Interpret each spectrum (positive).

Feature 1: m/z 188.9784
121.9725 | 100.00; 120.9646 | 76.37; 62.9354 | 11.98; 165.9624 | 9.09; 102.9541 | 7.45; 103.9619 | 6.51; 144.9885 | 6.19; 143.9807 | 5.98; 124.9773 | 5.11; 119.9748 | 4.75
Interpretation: Reads as inorganic or metal-containing ion. Observed at 14.0 min.

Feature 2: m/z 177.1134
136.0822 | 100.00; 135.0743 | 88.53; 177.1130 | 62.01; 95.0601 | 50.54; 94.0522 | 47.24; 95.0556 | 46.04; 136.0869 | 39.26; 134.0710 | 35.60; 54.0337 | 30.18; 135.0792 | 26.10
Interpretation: Best ion formula, uncertain: C9H13N4+. Observed at 13.9 min.
Assigned peaks: m/z 177.1130 C9H13N4+ (precursor) | m/z 136.0869 C7H10N3+ | m/z 135.0792 C7H9N3+• | m/z 134.0710 C7H8N3+ | m/z 95.0601 C5H7N2+ | m/z 94.0522 C5H6N2+• | m/z 54.0337 C3H4N+

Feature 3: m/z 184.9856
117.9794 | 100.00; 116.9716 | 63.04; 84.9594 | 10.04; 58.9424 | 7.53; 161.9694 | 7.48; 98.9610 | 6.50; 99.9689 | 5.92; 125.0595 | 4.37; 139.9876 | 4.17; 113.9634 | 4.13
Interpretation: Reads as inorganic or metal-containing ion. Observed at 15.7 min.

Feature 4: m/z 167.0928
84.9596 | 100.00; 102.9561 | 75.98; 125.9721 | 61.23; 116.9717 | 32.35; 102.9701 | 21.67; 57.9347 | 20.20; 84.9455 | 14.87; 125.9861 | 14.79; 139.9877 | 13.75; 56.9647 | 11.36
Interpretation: Best ion formula, uncertain: C7H11N4O+. The call may need more than this one scan. Much of the strong signal is not assigned to this ion. Observed at 14.0 min.

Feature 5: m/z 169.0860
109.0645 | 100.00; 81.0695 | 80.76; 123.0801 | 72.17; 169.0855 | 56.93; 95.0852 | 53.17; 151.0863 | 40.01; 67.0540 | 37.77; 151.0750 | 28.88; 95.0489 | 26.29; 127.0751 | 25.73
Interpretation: Ion C9H13O3+, likely [M+H]+ of C9H12O3; structure open. This scan alone may not settle the call. Observed at 16.6 min.
Candidates for C9H12O3 [M+H]+, with the chance of each: 14% Epoxyoxophorone, CC1(C)CC(=O)C2OC2(C)C1=O | 5% 8-oxaspiro[4.5]decane-7,9-dione, O=C1CC2(CCCC2)CC(=O)O1 | 3% 3-[(E)-pent-3-en-2-yl]oxolane-2,5-dione, CC=CC(C)C1CC(=O)OC1=O | 3% 4-(2-methylcyclopropyl)oxane-2,6-dione, CC1CC1C1CC(=O)OC(=O)C1 | 3% 4-cyclobutyloxane-2,6-dione, O=C1CC(C2CCC2)CC(=O)O1 | 72% not listed
Assigned peaks: m/z 169.0855 C9H13O3+ (precursor) | m/z 151.0750 C9H11O2+ | m/z 127.0751 C7H11O2+ | m/z 123.0801 C8H11O+ | m/z 109.0645 C7H9O+ | m/z 95.0852 C7H11+ | m/z 95.0489 C6H7O+ | m/z 81.0695 C6H9+ | m/z 67.0540 C5H7+

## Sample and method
MS platform: Orbitrap Fusion Lumos
Preparation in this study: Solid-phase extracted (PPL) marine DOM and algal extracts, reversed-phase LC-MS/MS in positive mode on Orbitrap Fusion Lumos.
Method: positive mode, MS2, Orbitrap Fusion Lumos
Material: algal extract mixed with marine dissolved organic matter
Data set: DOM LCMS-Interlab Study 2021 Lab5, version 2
